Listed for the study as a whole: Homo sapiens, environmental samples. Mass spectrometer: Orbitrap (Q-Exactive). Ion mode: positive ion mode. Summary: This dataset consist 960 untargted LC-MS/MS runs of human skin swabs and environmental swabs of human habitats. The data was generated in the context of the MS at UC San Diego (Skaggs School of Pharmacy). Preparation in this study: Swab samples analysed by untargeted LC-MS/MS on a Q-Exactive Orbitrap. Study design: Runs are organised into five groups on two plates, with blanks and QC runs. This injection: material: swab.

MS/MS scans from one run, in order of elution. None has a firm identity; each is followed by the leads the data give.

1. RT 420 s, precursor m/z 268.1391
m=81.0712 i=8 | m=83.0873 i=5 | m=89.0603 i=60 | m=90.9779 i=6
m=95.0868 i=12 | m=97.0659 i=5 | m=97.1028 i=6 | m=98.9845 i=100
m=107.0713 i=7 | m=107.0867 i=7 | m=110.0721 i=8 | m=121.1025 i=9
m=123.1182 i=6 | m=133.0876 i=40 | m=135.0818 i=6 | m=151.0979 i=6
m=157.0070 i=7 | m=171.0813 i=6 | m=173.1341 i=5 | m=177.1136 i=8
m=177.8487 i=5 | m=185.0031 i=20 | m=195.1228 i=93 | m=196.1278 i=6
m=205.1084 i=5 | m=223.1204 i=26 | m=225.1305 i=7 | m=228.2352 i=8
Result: Best ion formula, uncertain: C10H22NO7+. This spectrum alone may not be enough to confirm it.

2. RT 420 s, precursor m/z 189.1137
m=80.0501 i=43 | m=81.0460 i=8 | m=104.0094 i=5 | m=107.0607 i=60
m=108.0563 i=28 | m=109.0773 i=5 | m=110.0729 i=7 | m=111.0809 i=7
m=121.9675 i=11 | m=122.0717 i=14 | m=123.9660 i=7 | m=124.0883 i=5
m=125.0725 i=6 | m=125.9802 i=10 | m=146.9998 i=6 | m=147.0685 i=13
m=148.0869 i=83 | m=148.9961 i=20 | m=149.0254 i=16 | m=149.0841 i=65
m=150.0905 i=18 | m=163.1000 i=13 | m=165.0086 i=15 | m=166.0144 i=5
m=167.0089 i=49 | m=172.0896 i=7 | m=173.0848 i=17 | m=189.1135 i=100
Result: Best ion formula, uncertain: C10H13N4+.

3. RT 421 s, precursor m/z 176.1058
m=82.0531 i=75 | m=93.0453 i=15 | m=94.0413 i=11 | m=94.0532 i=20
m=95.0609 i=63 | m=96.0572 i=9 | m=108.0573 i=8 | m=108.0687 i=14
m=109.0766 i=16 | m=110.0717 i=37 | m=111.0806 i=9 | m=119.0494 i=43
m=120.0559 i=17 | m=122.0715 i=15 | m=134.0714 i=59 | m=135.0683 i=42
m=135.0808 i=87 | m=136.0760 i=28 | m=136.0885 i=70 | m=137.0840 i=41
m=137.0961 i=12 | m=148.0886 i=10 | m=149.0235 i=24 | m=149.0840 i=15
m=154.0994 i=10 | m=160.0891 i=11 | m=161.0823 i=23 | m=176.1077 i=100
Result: Low-mass fragments fit 161.0823 C8H9N4+, 137.0961 C9H13O+, 136.0760 C8H10NO+, 135.0808 C9H11O+, 134.0714 C7H8N3+, 122.0715 C6H8N3+, 120.0559 C6H6N3+, 111.0806 C7H11O+, 109.0766 C6H9N2+. Possible markers: 136.0760 (tyrosine immonium). No formula scored well. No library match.

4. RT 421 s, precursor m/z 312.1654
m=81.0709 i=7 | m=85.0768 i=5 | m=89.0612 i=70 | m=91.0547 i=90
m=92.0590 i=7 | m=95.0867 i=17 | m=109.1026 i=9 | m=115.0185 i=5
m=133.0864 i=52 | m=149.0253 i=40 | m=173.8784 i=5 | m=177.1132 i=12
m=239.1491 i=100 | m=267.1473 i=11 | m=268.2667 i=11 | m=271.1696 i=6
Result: Low-mass fragments fit 133.0864 C6H13O3+, 91.0547 C7H7+. Possible markers: 133.0864 (polyethylene glycol unit), 91.0547 (benzyl or tropylium). No formula scored well. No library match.

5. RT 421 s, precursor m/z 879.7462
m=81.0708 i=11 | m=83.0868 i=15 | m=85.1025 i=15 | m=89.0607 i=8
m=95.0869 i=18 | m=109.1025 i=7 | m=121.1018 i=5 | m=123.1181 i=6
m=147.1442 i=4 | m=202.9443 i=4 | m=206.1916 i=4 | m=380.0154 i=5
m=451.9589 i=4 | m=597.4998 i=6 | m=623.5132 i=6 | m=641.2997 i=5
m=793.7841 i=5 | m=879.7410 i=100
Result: Best ion formula, uncertain: C57H99O6+. This scan alone may not settle the call.

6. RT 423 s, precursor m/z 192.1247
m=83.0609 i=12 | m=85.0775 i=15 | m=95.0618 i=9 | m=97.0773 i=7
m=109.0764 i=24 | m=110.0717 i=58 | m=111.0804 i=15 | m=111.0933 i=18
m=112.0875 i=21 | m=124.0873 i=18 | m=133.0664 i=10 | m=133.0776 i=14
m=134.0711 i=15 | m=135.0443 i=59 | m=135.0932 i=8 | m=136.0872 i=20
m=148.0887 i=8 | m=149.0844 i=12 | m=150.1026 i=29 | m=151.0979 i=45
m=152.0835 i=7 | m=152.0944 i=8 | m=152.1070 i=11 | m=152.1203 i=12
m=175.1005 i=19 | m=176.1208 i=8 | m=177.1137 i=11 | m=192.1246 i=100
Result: Ion formula C9H14N5+; adduct and structure open.

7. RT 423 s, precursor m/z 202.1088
m=80.0383 i=4 | m=93.0461 i=5 | m=120.0559 i=12 C6H6N3+ | m=121.0645 i=6
m=124.0871 i=12 C6H10N3+ | m=134.0713 i=7 C7H8N3+ | m=161.0822 i=100 C8H9N4+ | m=162.0889 i=10
m=163.1001 i=5 | m=179.0928 i=16 | m=202.1092 i=23 C10H12N5+ precursor
Result: Ion formula C10H12N5+; adduct and structure open. This scan alone may not settle the call. (p = 0.98)

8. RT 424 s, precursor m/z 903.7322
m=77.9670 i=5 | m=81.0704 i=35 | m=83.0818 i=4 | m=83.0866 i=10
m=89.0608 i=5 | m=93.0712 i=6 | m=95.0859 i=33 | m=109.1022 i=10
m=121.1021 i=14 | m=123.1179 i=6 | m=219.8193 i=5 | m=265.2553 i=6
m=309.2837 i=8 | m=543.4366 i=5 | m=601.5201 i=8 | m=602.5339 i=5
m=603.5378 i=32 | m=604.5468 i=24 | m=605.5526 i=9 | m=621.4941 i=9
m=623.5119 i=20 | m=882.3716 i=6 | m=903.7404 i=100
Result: Best ion formula, uncertain: C57H98NaO6+.

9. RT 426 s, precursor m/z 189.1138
m=80.0501 i=27 C5H6N+ | m=81.0460 i=5 | m=85.0772 i=4 | m=87.9782 i=5
m=104.0089 i=8 | m=107.0608 i=67 C6H7N2+ | m=108.0571 i=16 | m=109.0771 i=4
m=110.0716 i=9 C5H8N3+ | m=111.0805 i=5 | m=121.9663 i=11 | m=122.0718 i=10 C6H8N3+
m=123.9655 i=5 | m=124.0884 i=4 | m=125.9815 i=8 | m=147.0662 i=9 C7H7N4+
m=148.0868 i=70 C8H10N3+ | m=148.9960 i=15 | m=149.0233 i=12 | m=149.0840 i=48
m=150.0904 i=16 C7H10N4+• | m=163.0979 i=9 C8H11N4+ | m=165.0082 i=12 | m=167.0066 i=43
m=172.0891 i=6 | m=173.0821 i=20 C9H9N4+ | m=177.0047 i=5 | m=189.1136 i=100 C10H13N4+ precursor
Result: Best ion formula, uncertain: C10H13N4+. (p = 0.88)

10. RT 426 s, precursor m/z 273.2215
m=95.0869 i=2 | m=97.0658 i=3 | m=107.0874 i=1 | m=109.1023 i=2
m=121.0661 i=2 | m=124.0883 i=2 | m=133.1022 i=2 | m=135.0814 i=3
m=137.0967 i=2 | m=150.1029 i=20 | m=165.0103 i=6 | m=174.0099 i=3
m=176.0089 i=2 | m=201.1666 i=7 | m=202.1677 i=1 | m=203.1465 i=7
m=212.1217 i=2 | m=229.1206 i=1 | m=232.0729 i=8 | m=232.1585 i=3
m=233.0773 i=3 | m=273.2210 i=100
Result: Best ion formula, uncertain: C19H29O+. This scan alone may not settle the call.

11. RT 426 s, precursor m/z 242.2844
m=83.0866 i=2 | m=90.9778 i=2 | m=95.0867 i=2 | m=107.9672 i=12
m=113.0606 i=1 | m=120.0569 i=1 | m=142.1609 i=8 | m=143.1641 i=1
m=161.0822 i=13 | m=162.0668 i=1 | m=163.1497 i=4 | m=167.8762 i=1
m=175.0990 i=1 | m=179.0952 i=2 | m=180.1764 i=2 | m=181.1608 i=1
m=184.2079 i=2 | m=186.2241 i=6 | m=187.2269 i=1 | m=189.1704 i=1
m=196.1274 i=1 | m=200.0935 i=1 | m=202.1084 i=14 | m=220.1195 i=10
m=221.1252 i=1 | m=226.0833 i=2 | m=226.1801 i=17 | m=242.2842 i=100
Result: Best ion formula, uncertain: C16H36N+.

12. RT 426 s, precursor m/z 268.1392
m=81.0711 i=12 | m=85.0655 i=5 C5H9O+ | m=89.0602 i=50 C4H9O2+ | m=90.9779 i=12
m=95.0867 i=17 | m=97.1020 i=6 C7H13+ | m=98.9846 i=72 | m=99.0456 i=7
m=107.0868 i=7 | m=109.1024 i=10 | m=111.0813 i=7 C7H11O+ | m=120.8318 i=5
m=121.1024 i=9 | m=130.8580 i=6 | m=133.0860 i=37 C6H13O3+ | m=146.0749 i=5
m=157.0074 i=6 | m=173.1344 i=7 | m=177.1138 i=9 | m=185.0028 i=11
m=195.1230 i=100 C8H19O5+ | m=196.1282 i=9 | m=199.1142 i=9 | m=205.1097 i=9
m=213.1297 i=9 | m=223.1172 i=38 C9H19O6+ | m=225.1291 i=6 | m=241.1231 i=9
Result: Best ion formula, uncertain: C10H22NO7+. This spectrum alone may not be enough to confirm it. (p = 0.83)

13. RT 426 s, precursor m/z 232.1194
m=83.0610 i=41 C4H7N2+ | m=107.0618 i=16 | m=110.0727 i=9 | m=122.0723 i=4
m=124.0885 i=12 | m=134.0726 i=4 | m=148.0867 i=23 C8H10N3+ | m=148.9979 i=11
m=149.0720 i=8 C8H9N2O+ | m=149.0840 i=12 C9H11NO+• | m=150.0662 i=100 C7H8N3O+ | m=150.1041 i=5
m=151.0712 i=4 | m=151.0988 i=5 C7H11N4+ | m=167.0089 i=16 | m=174.1048 i=5
m=175.0995 i=5 | m=188.0946 i=11 | m=189.1169 i=9 | m=190.0988 i=4
m=192.1273 i=4
Result: Best ion formula, uncertain: C11H14N5O+. Another ion of the same compound would help confirm this. (p = 0.88)

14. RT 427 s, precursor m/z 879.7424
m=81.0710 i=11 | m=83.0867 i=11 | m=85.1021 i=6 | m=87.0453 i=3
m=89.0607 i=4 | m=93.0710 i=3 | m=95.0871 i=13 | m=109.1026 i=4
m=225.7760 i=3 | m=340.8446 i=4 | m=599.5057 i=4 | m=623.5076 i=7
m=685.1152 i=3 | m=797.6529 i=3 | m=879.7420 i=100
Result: Ion formula C55H100NaO6+; adduct and structure open. Another ion of the same compound would help confirm this.

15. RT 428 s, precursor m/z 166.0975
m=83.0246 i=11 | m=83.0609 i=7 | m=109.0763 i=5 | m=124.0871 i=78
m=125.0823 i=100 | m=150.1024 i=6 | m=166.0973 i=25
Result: Ion C8H12N3O+, likely [M+H]+ of C8H11N3O; structure open.

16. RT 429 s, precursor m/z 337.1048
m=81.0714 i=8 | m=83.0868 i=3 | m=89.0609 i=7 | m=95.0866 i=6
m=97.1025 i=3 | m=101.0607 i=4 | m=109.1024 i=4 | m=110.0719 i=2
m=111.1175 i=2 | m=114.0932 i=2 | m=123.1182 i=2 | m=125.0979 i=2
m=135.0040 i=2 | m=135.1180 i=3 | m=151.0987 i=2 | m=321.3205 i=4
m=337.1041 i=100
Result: Best ion formula, uncertain: C18H18NaO5+.

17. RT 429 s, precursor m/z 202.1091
m=93.0463 i=4 | m=120.0559 i=13 C6H6N3+ | m=121.0643 i=6 | m=122.0728 i=5
m=124.0871 i=16 C6H10N3+ | m=134.0730 i=6 | m=161.0821 i=100 C8H9N4+ | m=162.0896 i=9
m=162.1049 i=4 | m=163.0996 i=5 | m=179.0928 i=15 | m=187.1002 i=4
m=202.1090 i=25 C10H12N5+ precursor
Result: Ion formula C10H12N5+; adduct and structure open. This scan alone may not settle the call. (p = 0.98)

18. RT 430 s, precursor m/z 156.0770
m=87.0558 i=7 C3H7N2O+ | m=97.0765 i=8 C5H9N2+ | m=98.0479 i=57 | m=102.0917 i=7
m=110.0716 i=100 C5H8N3+ | m=111.0762 i=5 | m=111.0920 i=5 | m=112.0876 i=5 C5H10N3+
m=114.0665 i=12 C4H8N3O+ | m=114.1029 i=6 | m=139.0742 i=41 C6H9N3O+•
Result: Ion C6H10N3O2+, likely [M+H]+ of C6H9N3O2; structure open. (p = 0.80)

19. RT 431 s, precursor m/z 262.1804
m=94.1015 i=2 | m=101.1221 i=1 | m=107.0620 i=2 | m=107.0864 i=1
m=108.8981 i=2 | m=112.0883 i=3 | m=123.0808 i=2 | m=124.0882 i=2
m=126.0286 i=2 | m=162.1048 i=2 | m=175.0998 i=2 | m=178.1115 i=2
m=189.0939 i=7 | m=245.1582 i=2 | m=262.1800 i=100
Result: Best ion formula, uncertain: C16H24NO2+.
